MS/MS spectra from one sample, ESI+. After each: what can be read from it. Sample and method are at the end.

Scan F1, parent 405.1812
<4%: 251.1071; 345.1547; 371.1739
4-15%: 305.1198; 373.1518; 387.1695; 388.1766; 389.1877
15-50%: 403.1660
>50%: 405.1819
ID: Tentative composition C24H25N2O4+. A better scan would help confirm this. Retention 25 s.

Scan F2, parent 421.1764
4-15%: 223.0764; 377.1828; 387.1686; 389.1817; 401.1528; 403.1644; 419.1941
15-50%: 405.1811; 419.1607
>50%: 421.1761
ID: Tentative composition C24H25N2O5+. Retention 26 s.

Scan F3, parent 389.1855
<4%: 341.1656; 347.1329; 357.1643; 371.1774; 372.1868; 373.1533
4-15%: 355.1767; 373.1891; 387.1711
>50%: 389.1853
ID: Formula candidates: C24H25N2O3+ (34% of fragment height). Retention 29 s.

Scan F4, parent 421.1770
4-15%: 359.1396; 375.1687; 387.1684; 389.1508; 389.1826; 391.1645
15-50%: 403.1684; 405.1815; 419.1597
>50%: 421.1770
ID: Tentative composition C24H25N2O5+. Retention 29 s.

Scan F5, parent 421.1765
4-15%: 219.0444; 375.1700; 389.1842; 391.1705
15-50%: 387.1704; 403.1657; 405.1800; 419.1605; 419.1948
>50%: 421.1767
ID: Tentative composition C24H25N2O5+. A better scan would help confirm this. Retention 30 s.

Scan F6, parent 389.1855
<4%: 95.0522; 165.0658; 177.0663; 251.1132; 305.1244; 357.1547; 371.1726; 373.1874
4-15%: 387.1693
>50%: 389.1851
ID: Not annotated. Retention 32 s.

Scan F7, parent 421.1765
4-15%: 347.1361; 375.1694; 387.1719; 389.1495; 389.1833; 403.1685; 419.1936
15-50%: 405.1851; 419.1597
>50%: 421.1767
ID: C24H25N2O5+; most likely C24H24N2O5 as [M+H]+. No structure assigned. Retention 32 s.

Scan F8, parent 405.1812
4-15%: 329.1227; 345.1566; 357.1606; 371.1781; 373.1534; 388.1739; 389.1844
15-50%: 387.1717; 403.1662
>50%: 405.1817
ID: Tentative composition C24H25N2O4+. A better scan would help confirm this. Retention 37 s.

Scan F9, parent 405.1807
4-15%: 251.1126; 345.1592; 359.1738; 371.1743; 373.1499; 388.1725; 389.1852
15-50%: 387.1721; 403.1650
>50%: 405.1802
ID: Tentative composition C24H25N2O4+. A better scan would help confirm this. Retention 39 s.

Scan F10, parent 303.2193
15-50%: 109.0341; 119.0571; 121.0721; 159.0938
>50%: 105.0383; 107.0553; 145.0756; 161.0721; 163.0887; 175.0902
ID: Fragments with one fitting formula: 145.0756 C9H9N2+. Retention 39 s.

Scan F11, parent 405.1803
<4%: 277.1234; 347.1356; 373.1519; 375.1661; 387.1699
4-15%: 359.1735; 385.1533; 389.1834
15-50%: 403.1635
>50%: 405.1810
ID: Tentative composition C24H25N2O4+. A better scan would help confirm this. Retention 40 s.

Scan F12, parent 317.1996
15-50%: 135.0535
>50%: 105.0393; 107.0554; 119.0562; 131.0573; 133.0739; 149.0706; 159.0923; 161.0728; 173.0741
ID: Fragments with one fitting formula: 159.0923 C10H11N2+. Possible markers: 159.0923 (tryptophan immonium). Retention 42 s.

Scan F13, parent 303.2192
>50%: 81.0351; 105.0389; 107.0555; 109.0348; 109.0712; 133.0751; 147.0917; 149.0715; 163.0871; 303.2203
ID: Fragments with one fitting formula: 147.0917 C9H11N2+. Retention 42 s.

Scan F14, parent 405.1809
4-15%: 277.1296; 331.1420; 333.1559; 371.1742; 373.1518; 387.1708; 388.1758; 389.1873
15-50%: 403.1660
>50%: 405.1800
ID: Tentative composition C24H25N2O4+. A better scan would help confirm this. Retention 43 s.

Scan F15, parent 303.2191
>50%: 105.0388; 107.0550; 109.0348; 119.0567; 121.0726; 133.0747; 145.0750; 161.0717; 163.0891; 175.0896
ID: Unknown. Retention 44 s.

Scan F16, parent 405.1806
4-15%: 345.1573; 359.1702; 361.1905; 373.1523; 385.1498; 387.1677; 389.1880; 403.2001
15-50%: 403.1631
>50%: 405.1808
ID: Tentative composition C24H25N2O4+. A better scan would help confirm this. Retention 45 s.

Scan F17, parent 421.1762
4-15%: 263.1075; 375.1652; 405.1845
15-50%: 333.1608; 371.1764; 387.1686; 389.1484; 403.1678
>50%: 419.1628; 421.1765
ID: Losses from the precursor: CH4O to 389.1484. Retention 46 s.

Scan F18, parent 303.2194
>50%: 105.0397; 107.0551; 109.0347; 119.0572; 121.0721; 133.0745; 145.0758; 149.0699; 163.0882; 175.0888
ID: Fragments with one fitting formula: 145.0758 C9H9N2+. Retention 47 s.

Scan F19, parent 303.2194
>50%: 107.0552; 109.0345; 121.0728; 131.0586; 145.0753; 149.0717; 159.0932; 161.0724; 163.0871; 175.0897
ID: Unknown. Retention 49 s.

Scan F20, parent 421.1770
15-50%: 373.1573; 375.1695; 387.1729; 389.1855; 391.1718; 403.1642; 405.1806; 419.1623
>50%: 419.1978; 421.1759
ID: Losses from the precursor: CH2O2 to 375.1695. Retention 49 s.

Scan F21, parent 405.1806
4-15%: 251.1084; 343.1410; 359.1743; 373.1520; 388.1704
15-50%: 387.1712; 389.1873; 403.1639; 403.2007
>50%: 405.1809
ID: Tentative composition C24H25N2O4+. A better scan would help confirm this. Retention 50 s.

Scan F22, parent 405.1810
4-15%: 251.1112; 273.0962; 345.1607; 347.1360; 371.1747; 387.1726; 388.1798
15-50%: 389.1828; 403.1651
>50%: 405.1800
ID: Tentative composition C24H25N2O4+. A better scan would help confirm this. Retention 52 s.

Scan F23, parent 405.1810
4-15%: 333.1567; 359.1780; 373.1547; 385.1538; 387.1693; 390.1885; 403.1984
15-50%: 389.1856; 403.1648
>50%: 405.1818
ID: Tentative composition C24H25N2O4+. A better scan would help confirm this. Retention 55 s.

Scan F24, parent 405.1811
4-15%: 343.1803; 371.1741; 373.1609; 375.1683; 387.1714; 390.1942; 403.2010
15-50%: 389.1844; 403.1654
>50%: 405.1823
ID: Tentative composition C24H25N2O4+. A better scan would help confirm this. Retention 57 s.

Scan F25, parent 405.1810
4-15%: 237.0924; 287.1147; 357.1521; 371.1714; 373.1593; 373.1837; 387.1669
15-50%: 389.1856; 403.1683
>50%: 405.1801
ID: Tentative composition C24H25N2O4+. A better scan would help confirm this. Retention 60 s.

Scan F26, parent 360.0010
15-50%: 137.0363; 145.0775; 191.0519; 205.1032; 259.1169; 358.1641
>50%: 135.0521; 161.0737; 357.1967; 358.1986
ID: No confident match or formula. Retention 60 s.

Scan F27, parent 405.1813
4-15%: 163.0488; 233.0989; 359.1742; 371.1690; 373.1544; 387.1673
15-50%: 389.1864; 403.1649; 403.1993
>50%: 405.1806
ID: Tentative composition C24H25N2O4+. Retention 62 s.

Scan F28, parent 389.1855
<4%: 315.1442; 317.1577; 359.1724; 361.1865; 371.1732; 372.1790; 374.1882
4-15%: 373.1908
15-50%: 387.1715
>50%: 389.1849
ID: Losses from the precursor: H2O to 371.1732. Formula candidates: C24H25N2O3+ (23% of fragment height). Retention 66 s.

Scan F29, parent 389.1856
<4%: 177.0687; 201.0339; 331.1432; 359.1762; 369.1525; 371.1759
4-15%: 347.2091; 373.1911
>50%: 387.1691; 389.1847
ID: Formula candidates: C16H29N4O5S+ (62% of fragment height). Retention 71 s.

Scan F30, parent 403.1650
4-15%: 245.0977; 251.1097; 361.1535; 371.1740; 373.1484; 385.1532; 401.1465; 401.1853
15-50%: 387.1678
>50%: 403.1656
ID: Losses from the precursor: H2O to 385.1532, C2H2O to 361.1535. Retention 74 s.

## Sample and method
Mass spectrometer: maXis
Study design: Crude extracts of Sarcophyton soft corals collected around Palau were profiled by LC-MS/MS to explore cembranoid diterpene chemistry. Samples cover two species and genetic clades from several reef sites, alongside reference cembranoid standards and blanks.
Method: C18 reverse phase, ESI positive, maXis
Extract: dichloromethane-methanol (1:1)
Material: cembrane diterpene reference compounds
Run type: standard
Data set: Sarcophyton coral samples from Palau
Accession: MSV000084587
